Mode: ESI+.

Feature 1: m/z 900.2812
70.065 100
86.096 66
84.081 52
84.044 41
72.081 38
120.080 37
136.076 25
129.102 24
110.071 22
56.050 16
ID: Fragments with one fitting formula: 136.076 C8H10NO+, 129.102 C6H13N2O+, 120.080 C8H10N+, 110.071 C5H8N3+, 86.096 C5H12N+, 84.081 C5H10N+, 84.044 C4H6NO+, 72.081 C4H10N+, 70.065 C4H8N+, 56.050 C3H6N+. Commonly read as 136.076 (tyrosine immonium), 120.080 (phenylalanine immonium), 110.071 (histidine immonium), though other structures fit. No confident formula. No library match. Retention 5.1 min.

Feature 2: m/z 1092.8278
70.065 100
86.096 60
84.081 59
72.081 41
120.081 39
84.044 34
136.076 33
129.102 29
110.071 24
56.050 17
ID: Fragments with one fitting formula: 136.076 C8H10NO+, 129.102 C6H13N2O+, 120.081 C8H10N+, 110.071 C5H8N3+, 86.096 C5H12N+, 84.081 C5H10N+, 84.044 C4H6NO+, 72.081 C4H10N+, 70.065 C4H8N+, 56.050 C3H6N+. Commonly read as 136.076 (tyrosine immonium), 120.081 (phenylalanine immonium), 110.071 (histidine immonium), though other structures fit. No confident formula. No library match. Retention 5.1 min.

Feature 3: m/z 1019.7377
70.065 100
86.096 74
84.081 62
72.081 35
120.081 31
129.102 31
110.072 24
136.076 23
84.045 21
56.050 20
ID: Fragments with one fitting formula: 136.076 C8H10NO+, 129.102 C6H13N2O+, 120.081 C8H10N+, 86.096 C5H12N+, 84.081 C5H10N+, 84.045 C4H6NO+, 72.081 C4H10N+, 70.065 C4H8N+, 56.050 C3H6N+. Commonly read as 136.076 (tyrosine immonium), 120.081 (phenylalanine immonium), 86.096 (leucine or isoleucine immonium), though other structures fit. No confident formula. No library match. Retention 5.1 min.

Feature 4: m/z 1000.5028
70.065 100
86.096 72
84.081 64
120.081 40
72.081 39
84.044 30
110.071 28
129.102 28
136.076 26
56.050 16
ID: Fragments with one fitting formula: 136.076 C8H10NO+, 129.102 C6H13N2O+, 120.081 C8H10N+, 110.071 C5H8N3+, 86.096 C5H12N+, 84.081 C5H10N+, 84.044 C4H6NO+, 72.081 C4H10N+, 70.065 C4H8N+, 56.050 C3H6N+. Commonly read as 136.076 (tyrosine immonium), 120.081 (phenylalanine immonium), 110.071 (histidine immonium), though other structures fit. No confident formula. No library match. Retention 5.1 min.

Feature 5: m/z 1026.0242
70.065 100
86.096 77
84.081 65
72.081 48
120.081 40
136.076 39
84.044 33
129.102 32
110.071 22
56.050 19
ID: Fragments with one fitting formula: 136.076 C8H10NO+, 129.102 C6H13N2O+, 120.081 C8H10N+, 110.071 C5H8N3+, 86.096 C5H12N+, 84.081 C5H10N+, 84.044 C4H6NO+, 72.081 C4H10N+, 70.065 C4H8N+, 56.050 C3H6N+. Commonly read as 136.076 (tyrosine immonium), 120.081 (phenylalanine immonium), 110.071 (histidine immonium), though other structures fit. No confident formula. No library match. Retention 5.1 min.

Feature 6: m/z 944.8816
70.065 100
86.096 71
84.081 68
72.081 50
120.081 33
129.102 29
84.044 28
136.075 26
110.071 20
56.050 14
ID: Fragments with one fitting formula: 136.075 C8H10NO+, 129.102 C6H13N2O+, 120.081 C8H10N+, 110.071 C5H8N3+, 86.096 C5H12N+, 84.081 C5H10N+, 84.044 C4H6NO+, 72.081 C4H10N+, 70.065 C4H8N+, 56.050 C3H6N+. Commonly read as 136.075 (tyrosine immonium), 120.081 (phenylalanine immonium), 110.071 (histidine immonium), though other structures fit. No confident formula. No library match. Retention 5.1 min.

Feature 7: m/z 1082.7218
70.065 100 C4H8N+
84.081 68 C5H10N+
86.096 63 C5H12N+
84.044 40 C4H6NO+
120.081 36 C8H10N+
72.081 34 C4H10N+
129.102 29 C6H13N2O+
110.071 27 C5H8N3+
56.050 16 C3H6N+
126.022 11
ID: Tentative composition C57H96N9O11+. Retention 5.1 min.

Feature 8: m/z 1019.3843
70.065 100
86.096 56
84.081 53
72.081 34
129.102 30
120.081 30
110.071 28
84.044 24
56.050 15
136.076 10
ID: Fragments with one fitting formula: 136.076 C8H10NO+, 129.102 C6H13N2O+, 120.081 C8H10N+, 110.071 C5H8N3+, 86.096 C5H12N+, 84.081 C5H10N+, 84.044 C4H6NO+, 72.081 C4H10N+, 70.065 C4H8N+, 56.050 C3H6N+. Commonly read as 120.081 (phenylalanine immonium), 110.071 (histidine immonium), 86.096 (leucine or isoleucine immonium), though other structures fit. No confident formula. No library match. Retention 5.1 min.

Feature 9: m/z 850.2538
70.065 100 C4H8N+
72.081 72 C4H10N+
84.081 68 C5H10N+
86.096 65 C5H12N+
120.081 43 C8H10N+
110.071 27
129.102 26
84.044 26 C4H6NO+
56.050 16 C3H6N+
55.054 14 C4H7+
ID: Tentative composition C42H44NO18+. Another ion of the same compound would help confirm this. Retention 5.2 min.

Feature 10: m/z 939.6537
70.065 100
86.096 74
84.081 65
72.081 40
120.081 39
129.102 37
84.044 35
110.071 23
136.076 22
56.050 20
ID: Fragments with one fitting formula: 136.076 C8H10NO+, 129.102 C6H13N2O+, 120.081 C8H10N+, 110.071 C5H8N3+, 86.096 C5H12N+, 84.081 C5H10N+, 84.044 C4H6NO+, 72.081 C4H10N+, 70.065 C4H8N+, 56.050 C3H6N+. Commonly read as 136.076 (tyrosine immonium), 120.081 (phenylalanine immonium), 110.071 (histidine immonium), though other structures fit. No confident formula. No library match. Retention 5.2 min.

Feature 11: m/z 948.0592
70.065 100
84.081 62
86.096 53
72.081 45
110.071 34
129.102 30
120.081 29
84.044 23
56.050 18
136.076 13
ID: Fragments with one fitting formula: 136.076 C8H10NO+, 129.102 C6H13N2O+, 120.081 C8H10N+, 110.071 C5H8N3+, 86.096 C5H12N+, 84.081 C5H10N+, 84.044 C4H6NO+, 72.081 C4H10N+, 70.065 C4H8N+, 56.050 C3H6N+. Commonly read as 120.081 (phenylalanine immonium), 110.071 (histidine immonium), 86.096 (leucine or isoleucine immonium), though other structures fit. No confident formula. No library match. Retention 5.2 min.

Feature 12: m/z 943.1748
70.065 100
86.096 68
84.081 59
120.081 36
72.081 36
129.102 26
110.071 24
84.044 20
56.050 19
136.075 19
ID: Fragments with one fitting formula: 136.075 C8H10NO+, 129.102 C6H13N2O+, 120.081 C8H10N+, 110.071 C5H8N3+, 86.096 C5H12N+, 84.081 C5H10N+, 84.044 C4H6NO+, 72.081 C4H10N+, 70.065 C4H8N+, 56.050 C3H6N+. Commonly read as 136.075 (tyrosine immonium), 120.081 (phenylalanine immonium), 110.071 (histidine immonium), though other structures fit. No confident formula. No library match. Retention 5.2 min.

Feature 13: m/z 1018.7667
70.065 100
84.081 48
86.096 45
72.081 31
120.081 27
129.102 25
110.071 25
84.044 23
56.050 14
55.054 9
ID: Fragments with one fitting formula: 129.102 C6H13N2O+, 120.081 C8H10N+, 110.071 C5H8N3+, 86.096 C5H12N+, 84.081 C5H10N+, 84.044 C4H6NO+, 72.081 C4H10N+, 70.065 C4H8N+, 56.050 C3H6N+, 55.054 C4H7+. Commonly read as 120.081 (phenylalanine immonium), 110.071 (histidine immonium), 86.096 (leucine or isoleucine immonium), though other structures fit. No confident formula. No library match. Retention 5.2 min.

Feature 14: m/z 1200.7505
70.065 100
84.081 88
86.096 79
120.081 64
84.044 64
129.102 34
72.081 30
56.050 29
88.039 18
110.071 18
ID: Fragments with one fitting formula: 129.102 C6H13N2O+, 120.081 C8H10N+, 110.071 C5H8N3+, 88.039 C3H6NO2+, 86.096 C5H12N+, 84.081 C5H10N+, 84.044 C4H6NO+, 72.081 C4H10N+, 70.065 C4H8N+, 56.050 C3H6N+. Commonly read as 120.081 (phenylalanine immonium), 110.071 (histidine immonium), 86.096 (leucine or isoleucine immonium), though other structures fit. No confident formula. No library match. Retention 5.3 min.

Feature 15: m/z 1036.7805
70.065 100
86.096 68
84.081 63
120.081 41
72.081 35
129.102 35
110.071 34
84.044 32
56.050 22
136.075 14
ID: Fragments with one fitting formula: 136.075 C8H10NO+, 129.102 C6H13N2O+, 120.081 C8H10N+, 110.071 C5H8N3+, 86.096 C5H12N+, 84.081 C5H10N+, 84.044 C4H6NO+, 72.081 C4H10N+, 70.065 C4H8N+, 56.050 C3H6N+. Commonly read as 120.081 (phenylalanine immonium), 110.071 (histidine immonium), 86.096 (leucine or isoleucine immonium), though other structures fit. No confident formula. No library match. Retention 5.3 min.

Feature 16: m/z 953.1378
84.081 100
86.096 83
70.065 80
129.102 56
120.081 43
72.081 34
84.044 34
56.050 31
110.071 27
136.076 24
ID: Fragments with one fitting formula: 136.076 C8H10NO+, 129.102 C6H13N2O+, 120.081 C8H10N+, 110.071 C5H8N3+, 86.096 C5H12N+, 84.081 C5H10N+, 84.044 C4H6NO+, 72.081 C4H10N+, 70.065 C4H8N+, 56.050 C3H6N+. Commonly read as 136.076 (tyrosine immonium), 120.081 (phenylalanine immonium), 110.071 (histidine immonium), though other structures fit. No confident formula. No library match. Retention 5.3 min.

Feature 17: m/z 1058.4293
126.022 100 C2H8NO3S+
462.267 71
70.065 70 C4H8N+
84.081 67 C5H10N+
86.096 57 C5H12N+
337.252 49
120.081 37 C8H10N+
129.102 36 C6H13N2O+
72.081 32 C4H10N+
463.270 26
ID: Tentative composition C44H69KN13O11S2+. Retention 5.6 min.

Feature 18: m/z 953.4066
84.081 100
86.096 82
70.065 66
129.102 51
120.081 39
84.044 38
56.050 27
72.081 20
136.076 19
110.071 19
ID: Fragments with one fitting formula: 136.076 C8H10NO+, 129.102 C6H13N2O+, 120.081 C8H10N+, 110.071 C5H8N3+, 86.096 C5H12N+, 84.081 C5H10N+, 84.044 C4H6NO+, 72.081 C4H10N+, 70.065 C4H8N+, 56.050 C3H6N+. Commonly read as 136.076 (tyrosine immonium), 120.081 (phenylalanine immonium), 110.071 (histidine immonium), though other structures fit. No confident formula. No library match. Retention 5.7 min.

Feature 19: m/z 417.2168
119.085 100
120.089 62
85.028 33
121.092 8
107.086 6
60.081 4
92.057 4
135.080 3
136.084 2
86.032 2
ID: Formula candidates: C26H29N2O3+ (86% of fragment height). Top candidate: [M+H]+ of C26H28N2O3. Assuming C26H29N2O3+: peaks explained: 119.085 C9H11+, 107.086 C8H11+, 85.028 C4H5O2+, 60.081 C3H10N+. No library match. Retention 6.8 min.

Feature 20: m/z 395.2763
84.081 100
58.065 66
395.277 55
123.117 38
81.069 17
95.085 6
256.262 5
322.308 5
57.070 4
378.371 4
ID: Fragments with one fitting formula: 123.117 C9H15+, 95.085 C7H11+, 84.081 C5H10N+, 81.069 C6H9+, 58.065 C3H8N+. Commonly read as 84.081 (lysine or pipecolate immonium), though other structures fit. No confident formula. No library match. Retention 7.2 min.

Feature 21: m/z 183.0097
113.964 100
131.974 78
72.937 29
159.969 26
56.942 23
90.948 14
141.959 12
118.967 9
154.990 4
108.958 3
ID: Likely inorganic or metal-containing ion. Retention 9.0 min.

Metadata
Organism or sample type: Mus musculus
Instrument: Q Exactive
Study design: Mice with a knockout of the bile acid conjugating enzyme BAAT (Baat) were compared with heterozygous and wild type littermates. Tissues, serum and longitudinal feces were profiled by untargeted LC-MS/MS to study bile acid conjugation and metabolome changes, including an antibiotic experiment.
Genotype: wild type
Material: ileum
Extract: 70% methanol
Dataset: BAAT knockout mouse metabolome
Keywords: Mouse, bile acid, BAAT
